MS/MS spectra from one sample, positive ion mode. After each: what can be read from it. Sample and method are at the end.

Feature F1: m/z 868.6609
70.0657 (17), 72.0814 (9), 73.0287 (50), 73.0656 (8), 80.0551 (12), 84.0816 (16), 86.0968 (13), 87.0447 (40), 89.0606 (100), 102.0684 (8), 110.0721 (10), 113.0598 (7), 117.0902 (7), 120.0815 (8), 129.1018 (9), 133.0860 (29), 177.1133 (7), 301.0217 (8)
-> Low-mass fragments fit 133.0860 C6H13O3+, 113.0598 C6H9O2+, 87.0447 C4H7O2+, 86.0968 C5H12N+, 84.0816 C5H10N+, 73.0656 C4H9O+, 73.0287 C3H5O2+, 72.0814 C4H10N+, 70.0657 C4H8N+. Commonly read as 133.0860 (polyethylene glycol unit), 84.0816 (lysine or pipecolate immonium), 70.0657 (proline immonium), though other structures fit. Formula: undetermined. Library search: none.

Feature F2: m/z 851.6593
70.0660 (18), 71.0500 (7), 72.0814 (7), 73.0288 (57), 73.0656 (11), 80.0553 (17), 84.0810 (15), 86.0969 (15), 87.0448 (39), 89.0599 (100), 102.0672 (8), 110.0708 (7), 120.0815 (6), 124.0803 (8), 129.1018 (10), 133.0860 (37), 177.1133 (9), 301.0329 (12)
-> Low-mass fragments fit 133.0860 C6H13O3+, 110.0708 C5H8N3+, 89.0599 C4H9O2+, 87.0448 C4H7O2+, 86.0969 C5H12N+, 84.0810 C5H10N+, 73.0656 C4H9O+, 73.0288 C3H5O2+, 72.0814 C4H10N+, 71.0500 C4H7O+. Commonly read as 133.0860 (polyethylene glycol unit), 89.0599 (polyethylene glycol unit), 84.0810 (lysine or pipecolate immonium), though other structures fit. Formula: undetermined. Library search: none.

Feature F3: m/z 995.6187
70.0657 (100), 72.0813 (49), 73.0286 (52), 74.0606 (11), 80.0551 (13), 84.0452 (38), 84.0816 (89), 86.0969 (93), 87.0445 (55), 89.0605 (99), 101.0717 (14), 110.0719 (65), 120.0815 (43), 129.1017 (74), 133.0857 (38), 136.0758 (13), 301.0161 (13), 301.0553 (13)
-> Low-mass fragments fit 136.0758 C8H10NO+, 101.0717 C4H9N2O+, 89.0605 C4H9O2+, 87.0445 C4H7O2+, 86.0969 C5H12N+, 84.0816 C5H10N+, 84.0452 C4H6NO+, 74.0606 C3H8NO+, 73.0286 C3H5O2+, 72.0813 C4H10N+, 70.0657 C4H8N+. Commonly read as 89.0605 (polyethylene glycol unit), 86.0969 (leucine or isoleucine immonium), 84.0816 (lysine or pipecolate immonium), though other structures fit. Formula: undetermined. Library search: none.

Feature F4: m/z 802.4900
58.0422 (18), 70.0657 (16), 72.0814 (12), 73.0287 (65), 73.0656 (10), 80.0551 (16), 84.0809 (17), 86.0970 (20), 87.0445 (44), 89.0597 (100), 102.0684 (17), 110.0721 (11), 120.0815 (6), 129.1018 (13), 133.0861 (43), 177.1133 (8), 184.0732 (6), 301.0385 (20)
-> Low-mass fragments fit 133.0861 C6H13O3+, 89.0597 C4H9O2+, 87.0445 C4H7O2+, 86.0970 C5H12N+, 84.0809 C5H10N+, 73.0656 C4H9O+, 73.0287 C3H5O2+, 72.0814 C4H10N+, 70.0657 C4H8N+. Commonly read as 133.0861 (polyethylene glycol unit), 89.0597 (polyethylene glycol unit), 84.0809 (lysine or pipecolate immonium), though other structures fit. Formula: undetermined. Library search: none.

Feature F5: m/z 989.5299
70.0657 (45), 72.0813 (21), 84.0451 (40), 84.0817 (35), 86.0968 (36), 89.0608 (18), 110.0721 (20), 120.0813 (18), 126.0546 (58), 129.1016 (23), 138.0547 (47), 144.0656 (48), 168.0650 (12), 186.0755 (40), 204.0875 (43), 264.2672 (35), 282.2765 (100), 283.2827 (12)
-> Low-mass fragments fit 144.0656 C6H10NO3+, 86.0968 C5H12N+, 84.0451 C4H6NO+, 72.0813 C4H10N+, 70.0657 C4H8N+. Commonly read as 86.0968 (leucine or isoleucine immonium), 84.0451 (glutamate or glutamine fragment), 70.0657 (proline immonium), though other structures fit. Formula: undetermined. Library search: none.

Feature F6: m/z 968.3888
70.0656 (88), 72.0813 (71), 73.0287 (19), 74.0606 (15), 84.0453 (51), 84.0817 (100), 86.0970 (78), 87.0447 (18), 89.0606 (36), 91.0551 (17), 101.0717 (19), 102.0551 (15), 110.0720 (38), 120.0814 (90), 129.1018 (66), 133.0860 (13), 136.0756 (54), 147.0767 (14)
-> Low-mass fragments fit 147.0767 C5H11N2O3+, 133.0860 C6H13O3+, 102.0551 C4H8NO2+, 101.0717 C4H9N2O+, 91.0551 C7H7+, 87.0447 C4H7O2+, 86.0970 C5H12N+, 74.0606 C3H8NO+, 73.0287 C3H5O2+, 72.0813 C4H10N+, 70.0656 C4H8N+. Commonly read as 91.0551 (benzyl or tropylium), 86.0970 (leucine or isoleucine immonium), 70.0656 (proline immonium), though other structures fit. Formula: undetermined. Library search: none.

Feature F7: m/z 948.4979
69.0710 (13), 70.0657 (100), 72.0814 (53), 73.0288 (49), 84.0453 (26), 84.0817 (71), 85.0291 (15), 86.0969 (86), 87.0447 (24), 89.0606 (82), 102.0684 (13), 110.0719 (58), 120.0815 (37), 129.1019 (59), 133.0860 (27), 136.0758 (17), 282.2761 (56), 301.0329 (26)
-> Low-mass fragments fit 136.0758 C8H10NO+, 133.0860 C6H13O3+, 89.0606 C4H9O2+, 87.0447 C4H7O2+, 86.0969 C5H12N+, 85.0291 C4H5O2+, 73.0288 C3H5O2+, 72.0814 C4H10N+, 70.0657 C4H8N+. Commonly read as 136.0758 (tyrosine immonium), 133.0860 (polyethylene glycol unit), 89.0606 (polyethylene glycol unit), though other structures fit. Formula: undetermined. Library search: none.

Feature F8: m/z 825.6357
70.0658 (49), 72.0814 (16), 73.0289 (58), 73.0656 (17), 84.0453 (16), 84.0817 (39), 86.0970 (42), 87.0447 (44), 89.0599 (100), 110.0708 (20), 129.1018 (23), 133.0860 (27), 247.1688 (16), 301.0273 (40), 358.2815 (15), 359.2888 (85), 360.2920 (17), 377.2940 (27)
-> Low-mass fragments fit 133.0860 C6H13O3+, 110.0708 C5H8N3+, 89.0599 C4H9O2+, 87.0447 C4H7O2+, 86.0970 C5H12N+, 73.0656 C4H9O+, 73.0289 C3H5O2+, 72.0814 C4H10N+, 70.0658 C4H8N+. Commonly read as 133.0860 (polyethylene glycol unit), 110.0708 (histidine immonium), 89.0599 (polyethylene glycol unit), though other structures fit. Formula: undetermined. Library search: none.

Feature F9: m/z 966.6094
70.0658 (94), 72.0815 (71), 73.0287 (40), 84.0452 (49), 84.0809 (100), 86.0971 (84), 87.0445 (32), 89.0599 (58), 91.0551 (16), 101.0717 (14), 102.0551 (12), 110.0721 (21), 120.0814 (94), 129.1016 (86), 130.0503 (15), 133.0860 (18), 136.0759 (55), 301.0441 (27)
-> Low-mass fragments fit 136.0759 C8H10NO+, 133.0860 C6H13O3+, 130.0503 C5H8NO3+, 102.0551 C4H8NO2+, 101.0717 C4H9N2O+, 91.0551 C7H7+, 89.0599 C4H9O2+, 87.0445 C4H7O2+, 86.0971 C5H12N+, 84.0809 C5H10N+, 84.0452 C4H6NO+, 73.0287 C3H5O2+, 72.0815 C4H10N+, 70.0658 C4H8N+. Commonly read as 136.0759 (tyrosine immonium), 133.0860 (polyethylene glycol unit), 91.0551 (benzyl or tropylium), though other structures fit. Formula: undetermined. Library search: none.

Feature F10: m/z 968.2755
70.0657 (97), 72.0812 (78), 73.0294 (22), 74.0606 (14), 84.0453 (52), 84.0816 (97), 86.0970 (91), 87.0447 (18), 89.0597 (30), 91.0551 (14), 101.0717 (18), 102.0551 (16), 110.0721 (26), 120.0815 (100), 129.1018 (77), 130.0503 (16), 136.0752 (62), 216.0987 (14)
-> Low-mass fragments fit 130.0503 C5H8NO3+, 102.0551 C4H8NO2+, 101.0717 C4H9N2O+, 91.0551 C7H7+, 89.0597 C4H9O2+, 87.0447 C4H7O2+, 86.0970 C5H12N+, 84.0816 C5H10N+, 74.0606 C3H8NO+, 72.0812 C4H10N+, 70.0657 C4H8N+. Commonly read as 89.0597 (polyethylene glycol unit), 86.0970 (leucine or isoleucine immonium), 84.0816 (lysine or pipecolate immonium), though other structures fit. Formula: undetermined. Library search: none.

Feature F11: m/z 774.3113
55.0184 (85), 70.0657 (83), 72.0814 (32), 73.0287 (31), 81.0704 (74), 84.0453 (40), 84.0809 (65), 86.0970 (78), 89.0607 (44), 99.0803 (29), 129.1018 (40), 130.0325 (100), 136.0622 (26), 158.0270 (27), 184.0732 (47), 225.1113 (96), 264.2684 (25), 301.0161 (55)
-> Low-mass fragments fit 86.0970 C5H12N+, 84.0809 C5H10N+, 81.0704 C6H9+, 73.0287 C3H5O2+, 72.0814 C4H10N+, 70.0657 C4H8N+, 55.0184 C3H3O+. Commonly read as 84.0809 (lysine or pipecolate immonium), 70.0657 (proline immonium), though other structures fit. Formula: undetermined. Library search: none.

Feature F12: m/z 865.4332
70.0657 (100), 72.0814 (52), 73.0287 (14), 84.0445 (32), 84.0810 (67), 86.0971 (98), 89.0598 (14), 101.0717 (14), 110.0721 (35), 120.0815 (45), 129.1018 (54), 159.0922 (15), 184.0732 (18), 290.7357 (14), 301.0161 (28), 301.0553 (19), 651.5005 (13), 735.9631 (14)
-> Low-mass fragments fit 159.0922 C10H11N2+, 101.0717 C4H9N2O+, 89.0598 C4H9O2+, 86.0971 C5H12N+, 84.0810 C5H10N+, 84.0445 C4H6NO+, 73.0287 C3H5O2+, 72.0814 C4H10N+, 70.0657 C4H8N+. Commonly read as 159.0922 (tryptophan immonium), 84.0810 (lysine or pipecolate immonium), 84.0445 (glutamate or glutamine fragment), though other structures fit. Formula: undetermined. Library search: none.

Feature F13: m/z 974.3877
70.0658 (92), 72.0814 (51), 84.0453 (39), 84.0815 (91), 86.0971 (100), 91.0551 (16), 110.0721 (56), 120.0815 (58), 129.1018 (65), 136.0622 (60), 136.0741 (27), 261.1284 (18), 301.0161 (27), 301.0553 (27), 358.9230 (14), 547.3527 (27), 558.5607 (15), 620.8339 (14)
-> Low-mass fragments fit 91.0551 C7H7+, 86.0971 C5H12N+, 84.0815 C5H10N+, 72.0814 C4H10N+, 70.0658 C4H8N+. Commonly read as 91.0551 (benzyl or tropylium), 86.0971 (leucine or isoleucine immonium), 84.0815 (lysine or pipecolate immonium), though other structures fit. Formula: undetermined. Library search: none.

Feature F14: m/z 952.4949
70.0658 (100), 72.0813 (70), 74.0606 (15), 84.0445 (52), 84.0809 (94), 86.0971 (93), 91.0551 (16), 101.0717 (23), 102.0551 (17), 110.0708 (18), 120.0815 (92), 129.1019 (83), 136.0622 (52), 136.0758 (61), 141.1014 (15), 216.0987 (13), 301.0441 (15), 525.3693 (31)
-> Low-mass fragments fit 136.0758 C8H10NO+, 110.0708 C5H8N3+, 102.0551 C4H8NO2+, 101.0717 C4H9N2O+, 91.0551 C7H7+, 86.0971 C5H12N+, 84.0809 C5H10N+, 84.0445 C4H6NO+, 74.0606 C3H8NO+, 72.0813 C4H10N+, 70.0658 C4H8N+. Commonly read as 136.0758 (tyrosine immonium), 110.0708 (histidine immonium), 91.0551 (benzyl or tropylium), though other structures fit. Formula: undetermined. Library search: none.

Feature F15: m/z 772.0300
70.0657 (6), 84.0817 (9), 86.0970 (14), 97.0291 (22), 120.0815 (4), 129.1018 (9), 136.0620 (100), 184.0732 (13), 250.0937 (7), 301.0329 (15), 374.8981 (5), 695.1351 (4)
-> Low-mass fragments fit 136.0620 C5H6N5+, 97.0291 C5H5O2+, 86.0970 C5H12N+, 70.0657 C4H8N+. Commonly read as 136.0620 (protonated adenine), though other structures fit. Formula: undetermined. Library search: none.

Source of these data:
Source given for the study: Rattus norvegicus
Instrument: Thermo Q Exactive HF-X Orbitrap
This injection: method: positive ion mode, reversed phase HSS T3; chromatography: Reversed phase; ACQUITY UPLC HSS T3 (100 x 2.1mm,1.8um); material: Rat H9C2 cell line
Study: The metabolic effects of succinylation and desuccinylation of HADHB at lysine 292
Repository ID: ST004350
